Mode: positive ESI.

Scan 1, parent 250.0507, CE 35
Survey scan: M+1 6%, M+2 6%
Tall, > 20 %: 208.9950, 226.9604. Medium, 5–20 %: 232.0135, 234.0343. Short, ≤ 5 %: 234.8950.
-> Reads as inorganic or metal-containing ion. This scan alone may not settle the call. Confidence 0.78. tR 835 s.

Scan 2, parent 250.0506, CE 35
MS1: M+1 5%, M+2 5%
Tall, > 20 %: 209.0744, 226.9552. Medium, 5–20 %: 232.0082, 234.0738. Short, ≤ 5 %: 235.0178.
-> Reads as inorganic or metal-containing ion. This scan alone may not settle the call. Confidence 0.78. tR 837 s.

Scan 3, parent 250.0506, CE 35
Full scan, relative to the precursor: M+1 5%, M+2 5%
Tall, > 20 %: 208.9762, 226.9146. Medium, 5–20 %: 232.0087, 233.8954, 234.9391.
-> Reads as inorganic or metal-containing ion. Confidence 0.65. tR 840 s.

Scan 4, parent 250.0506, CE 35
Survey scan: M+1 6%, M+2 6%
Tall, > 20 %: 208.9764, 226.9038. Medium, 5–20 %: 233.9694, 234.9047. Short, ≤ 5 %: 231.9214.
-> Reads as inorganic or metal-containing ion. This scan alone may not settle the call. Confidence 0.78. tR 842 s.

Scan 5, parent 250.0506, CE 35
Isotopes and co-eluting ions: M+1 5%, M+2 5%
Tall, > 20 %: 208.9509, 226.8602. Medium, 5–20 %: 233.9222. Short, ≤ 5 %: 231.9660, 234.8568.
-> Reads as inorganic or metal-containing ion. This scan alone may not settle the call. Confidence 0.78. tR 845 s.

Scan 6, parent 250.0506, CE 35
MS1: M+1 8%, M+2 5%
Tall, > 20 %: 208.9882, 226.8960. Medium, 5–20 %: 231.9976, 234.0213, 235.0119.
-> Reads as inorganic or metal-containing ion. This scan alone may not settle the call. Confidence 0.78. tR 848 s.

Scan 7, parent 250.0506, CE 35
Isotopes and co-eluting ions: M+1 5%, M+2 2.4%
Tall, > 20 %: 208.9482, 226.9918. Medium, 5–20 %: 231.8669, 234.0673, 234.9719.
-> Reads as inorganic or metal-containing ion. This scan alone may not settle the call. Confidence 0.78. tR 850 s.

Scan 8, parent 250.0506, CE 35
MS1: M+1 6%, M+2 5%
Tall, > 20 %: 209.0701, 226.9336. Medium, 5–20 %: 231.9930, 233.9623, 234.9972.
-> Reads as inorganic or metal-containing ion. This scan alone may not settle the call. Confidence 0.78. tR 853 s.

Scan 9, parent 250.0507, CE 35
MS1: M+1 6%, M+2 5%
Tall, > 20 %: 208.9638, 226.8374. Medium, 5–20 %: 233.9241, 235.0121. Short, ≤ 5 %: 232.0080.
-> Reads as inorganic or metal-containing ion. This scan alone may not settle the call. Confidence 0.78. tR 856 s.

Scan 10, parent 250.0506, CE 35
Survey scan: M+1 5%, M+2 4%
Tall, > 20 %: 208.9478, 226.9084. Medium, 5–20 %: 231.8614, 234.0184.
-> Reads as inorganic or metal-containing ion. Confidence 0.80. tR 858 s.

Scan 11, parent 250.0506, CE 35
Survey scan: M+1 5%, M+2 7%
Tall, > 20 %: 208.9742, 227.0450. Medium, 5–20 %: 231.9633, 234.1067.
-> Reads as inorganic or metal-containing ion. This scan alone may not settle the call. Confidence 0.78. tR 861 s.

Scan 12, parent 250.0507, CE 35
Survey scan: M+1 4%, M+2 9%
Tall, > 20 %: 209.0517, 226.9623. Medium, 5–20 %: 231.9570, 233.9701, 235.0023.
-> Reads as inorganic or metal-containing ion. This scan alone may not settle the call. Confidence 0.78. tR 864 s.

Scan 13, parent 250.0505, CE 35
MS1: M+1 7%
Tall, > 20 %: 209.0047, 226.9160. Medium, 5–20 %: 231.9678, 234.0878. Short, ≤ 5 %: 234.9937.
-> Reads as inorganic or metal-containing ion. This scan alone may not settle the call. Confidence 0.78. tR 866 s.

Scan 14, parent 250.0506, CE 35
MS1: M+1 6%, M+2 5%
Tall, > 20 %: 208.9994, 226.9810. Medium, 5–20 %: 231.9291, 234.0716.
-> Reads as inorganic or metal-containing ion. This scan alone may not settle the call. Confidence 0.78. tR 869 s.

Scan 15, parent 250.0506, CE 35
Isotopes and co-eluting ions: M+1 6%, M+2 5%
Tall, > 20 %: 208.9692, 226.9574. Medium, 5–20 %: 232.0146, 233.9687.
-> Reads as inorganic or metal-containing ion. Confidence 0.65. tR 872 s.

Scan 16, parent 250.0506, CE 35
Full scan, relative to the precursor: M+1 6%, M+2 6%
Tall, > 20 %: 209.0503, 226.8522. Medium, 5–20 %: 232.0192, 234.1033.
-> Reads as inorganic or metal-containing ion. This scan alone may not settle the call. Confidence 0.78. tR 874 s.

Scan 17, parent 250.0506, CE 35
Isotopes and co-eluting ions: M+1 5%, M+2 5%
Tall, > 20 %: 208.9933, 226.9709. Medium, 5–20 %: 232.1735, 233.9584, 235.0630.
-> Reads as inorganic or metal-containing ion. This scan alone may not settle the call. Confidence 0.78. tR 877 s.

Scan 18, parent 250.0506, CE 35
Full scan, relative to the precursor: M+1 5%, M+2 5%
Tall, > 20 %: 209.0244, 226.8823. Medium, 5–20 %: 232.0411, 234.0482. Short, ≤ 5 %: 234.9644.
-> Reads as inorganic or metal-containing ion. This scan alone may not settle the call. Confidence 0.78. tR 879 s.

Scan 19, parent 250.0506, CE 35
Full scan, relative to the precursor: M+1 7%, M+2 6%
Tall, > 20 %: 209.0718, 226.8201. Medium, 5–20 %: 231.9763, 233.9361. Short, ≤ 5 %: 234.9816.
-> Reads as inorganic or metal-containing ion. This scan alone may not settle the call. Confidence 0.78. tR 885 s.

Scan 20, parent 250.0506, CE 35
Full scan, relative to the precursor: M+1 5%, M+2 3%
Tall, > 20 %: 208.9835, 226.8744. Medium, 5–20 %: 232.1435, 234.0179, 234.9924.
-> Reads as inorganic or metal-containing ion. This scan alone may not settle the call. Confidence 0.78. tR 887 s.

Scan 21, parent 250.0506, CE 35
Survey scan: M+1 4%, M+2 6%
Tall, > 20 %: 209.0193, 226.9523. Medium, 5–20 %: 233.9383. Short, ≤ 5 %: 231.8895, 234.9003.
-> Reads as inorganic or metal-containing ion. This scan alone may not settle the call. Confidence 0.78. tR 892 s.

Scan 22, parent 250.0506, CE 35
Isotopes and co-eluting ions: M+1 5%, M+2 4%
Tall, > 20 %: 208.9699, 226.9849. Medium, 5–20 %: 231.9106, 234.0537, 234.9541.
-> Reads as inorganic or metal-containing ion. This scan alone may not settle the call. Confidence 0.78. tR 895 s.

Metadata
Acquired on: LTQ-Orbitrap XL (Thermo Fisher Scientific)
This injection: a blank or control run
Title: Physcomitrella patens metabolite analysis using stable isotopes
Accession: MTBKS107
